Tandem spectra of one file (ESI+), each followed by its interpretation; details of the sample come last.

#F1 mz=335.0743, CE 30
81.0334 (1) C5H5O+, 85.0287 (1) C4H5O2+, 109.0283 (1) C6H5O2+, 127.0388 (2) C6H7O3+, 215.0994 (2), 335.0742 (100) precursor.
C11H20KO9+; most likely C11H20O9 as [M+K]+. No structure assigned. This ion alone may not settle the call. Confidence 0.76. It comes off at 447 s.

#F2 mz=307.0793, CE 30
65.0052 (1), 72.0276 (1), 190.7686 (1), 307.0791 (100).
Best ion formula, uncertain: C10H20KO8+. This ion alone may not settle the call. It comes off at 447 s.

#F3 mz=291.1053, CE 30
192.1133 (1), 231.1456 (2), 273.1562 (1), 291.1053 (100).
Composition C10H20NaO8+; not identified further. This ion alone may not settle the call. It comes off at 448 s.

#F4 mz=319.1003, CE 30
289.0896 (1) C10H18NaO8+, 301.0890 (4) C11H18NaO8+, 319.1000 (100) precursor.
Best ion formula, uncertain: C11H20NaO9+. Confidence 0.65. It comes off at 448 s.

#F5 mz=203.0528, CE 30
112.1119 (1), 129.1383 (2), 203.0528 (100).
Best ion formula, uncertain: C6H12NaO6+. A better scan would help confirm this. It comes off at 448 s.

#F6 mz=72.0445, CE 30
54.0342 (20) C3H4N+, 55.0182 (3) C3H3O+, 55.0546 (11), 57.0576 (3), 72.0445 (100) precursor.
C3H6NO+; most likely C3H5NO as [M+H]+. No structure assigned. Confidence 0.99. It comes off at 448 s.
Candidates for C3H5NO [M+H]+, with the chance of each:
- 1-iminopropan-2-one, CC(=O)C=N: 0.10
- 2-iminopropanal, CC(=N)C=O: 0.07
- 3-hydroxypropanonitrile, N#CCCO: 0.06
- 3-methyloxiran-2-imine, CC1OC1=N: 0.05
- none of these: 0.72

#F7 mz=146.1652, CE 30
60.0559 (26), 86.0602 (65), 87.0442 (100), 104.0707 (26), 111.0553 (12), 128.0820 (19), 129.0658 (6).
Composition C7H20N3+; not identified further. Some main peaks are unassigned, so the spectrum may be mixed. The spectrum may be mixed. It comes off at 449 s.

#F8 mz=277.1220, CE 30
56.0497 (1), 82.0653 (3) C5H8N+, 84.0445 (11) C4H6NO+, 85.0286 (4) C4H5O2+, 87.0264 (2) C4H7S+, 102.0552 (9) C4H8NO2+, 103.0578 (2), 130.0501 (15) C5H8NO3+, 130.0681 (6) C6H12NS+, 131.0526 (27) C6H11OS+, 148.0606 (12) C5H10NO4+, 214.7579 (1), 229.1191 (1), 231.0878 (1), 231.1164 (1) C10H19N2O2S+, 259.1113 (1), 277.1220 (100) precursor.
C11H21N2O4S+; most likely C11H20N2O4S as [M+H]+. No structure assigned. Likely class: Carboxylic acids and derivatives. Confidence 0.79. It comes off at 450 s.

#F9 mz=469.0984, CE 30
61.0109 (4), 84.0807 (3), 85.0283 (2), 96.0810 (4) C6H10N+, 97.0887 (18), 142.0686 (31) C7H12NS+, 143.0764 (18), 210.0619 (100), 372.1147 (11) C13H26NO7S2+ (piece *ON=C(CCCCC[S+](C)[O-])SC1OC(CO)C(O)C(O)C1O).
[M+NH4]+ of C13H25NO10S3, probably (Methylsulfinyl)pentyl glucosinolate, C[S+]([O-])CCCCCC(=NOS(=O)(=O)O)SC1OC(CO)C(O)C(O)C1O. Likely class: Organooxygen compounds. Confidence 0.79. It comes off at 451 s.
Candidates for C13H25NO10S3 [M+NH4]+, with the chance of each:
- (Methylsulfinyl)pentyl glucosinolate, C[S+]([O-])CCCCCC(=NOS(=O)(=O)O)SC1OC(CO)C(O)C(O)C1O: 0.79
- none of these: 0.21

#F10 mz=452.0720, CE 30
61.0109 (7) C2H5S+, 67.0543 (4), 69.0700 (3), 84.0809 (4) C5H10N+, 85.0286 (3), 94.0651 (2), 96.0808 (12) C6H10N+, 97.0887 (36), 112.0757 (2), 115.0576 (3), 128.0535 (2), 142.0686 (45) C7H12NS+, 143.0764 (29), 146.0636 (2), 210.0619 (100).
[M+H]+ of C13H25NO10S3, probably (Methylsulfinyl)pentyl glucosinolate, C[S+]([O-])CCCCCC(=NOS(=O)(=O)O)SC1OC(CO)C(O)C(O)C1O. Likely class: Organooxygen compounds. Confidence 0.87. It comes off at 451 s.
Candidates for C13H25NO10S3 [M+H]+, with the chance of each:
- (Methylsulfinyl)pentyl glucosinolate, C[S+]([O-])CCCCCC(=NOS(=O)(=O)O)SC1OC(CO)C(O)C(O)C1O: 0.87
- none of these: 0.13

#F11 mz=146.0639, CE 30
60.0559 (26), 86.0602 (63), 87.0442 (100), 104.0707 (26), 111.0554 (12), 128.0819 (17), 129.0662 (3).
Best ion formula, uncertain: C6H12NOS+. A better scan would help confirm this. The spectrum may be mixed. It comes off at 451 s.

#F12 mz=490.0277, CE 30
214.0300 (4) C7H13KNO2S+, 248.0177 (27), 410.0707 (100) C13H25KNO7S2+.
Best ion formula, uncertain: C13H25KNO10S3+. Likely class: Organooxygen compounds. Confidence 0.75. It comes off at 451 s.
Candidates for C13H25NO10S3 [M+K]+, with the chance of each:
- (Methylsulfinyl)pentyl glucosinolate, C[S+]([O-])CCCCCC(=NOS(=O)(=O)O)SC1OC(CO)C(O)C(O)C1O: 0.30
- none of these: 0.70

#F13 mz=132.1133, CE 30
55.0546 (7) C4H7+, 72.0809 (47) C4H10N+, 86.0963 (3), 98.0602 (84), 115.0867 (100) C5H11N2O+, 132.1131 (7) precursor.
[M+H]+ of C5H13N3O; best candidate, uncertain: N-carbamoylputrescine, NCCCCNC(N)=O. Likely class: Carboximidic acids and derivatives. Confidence 0.69. It comes off at 451 s.
Candidates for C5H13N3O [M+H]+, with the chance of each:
- N-carbamoylputrescine, NCCCCNC(N)=O: 0.69
- none of these: 0.31

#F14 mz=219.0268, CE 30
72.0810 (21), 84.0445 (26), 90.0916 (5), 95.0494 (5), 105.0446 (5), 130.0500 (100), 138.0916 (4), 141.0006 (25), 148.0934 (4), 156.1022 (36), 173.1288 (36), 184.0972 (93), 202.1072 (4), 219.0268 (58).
Low-mass fragments fit 130.0500 C5H8NO3+, 95.0494 C6H7O+, 84.0445 C4H6NO+. Possible markers: 84.0445 (glutamate or glutamine fragment). It comes off at 451 s.

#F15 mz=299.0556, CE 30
55.0546 (4), 70.0653 (12) C4H8N+, 71.9903 (3), 72.0809 (39) C4H10N+, 98.0602 (3), 101.0420 (5) C5H9S+, 114.0373 (100) C5H8NS+, 118.0685 (3), 119.0526 (22) C5H11OS+, 122.0271 (14) C3H8NO2S+, 136.0792 (83) C5H14NOS+, 148.0249 (3), 163.9836 (2), 178.0356 (80) C6H12NOS2+, 213.8623 (2), 218.0309 (7) C8H12NO2S2+, 299.0555 (5) precursor.
[M+H]+ of C9H18N2O3S3; best candidate, uncertain: Sulforaphane-cysteine, C[S+]([O-])CCCCNC(=S)SCC(N)C(=O)O. Likely class: Carboxylic acids and derivatives. Confidence 0.53. It comes off at 452 s.
Candidates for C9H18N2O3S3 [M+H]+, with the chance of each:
- Sulforaphane-cysteine, C[S+]([O-])CCCCNC(=S)SCC(N)C(=O)O: 0.53
- none of these: 0.47

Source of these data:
Species: Arabidopsis thaliana
Mass spectrometer: Thermo Q Exactive HF hybrid Orbitrap
Sample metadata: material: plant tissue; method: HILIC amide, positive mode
Study: Arabidopsis Nit1 knockout metabolomics
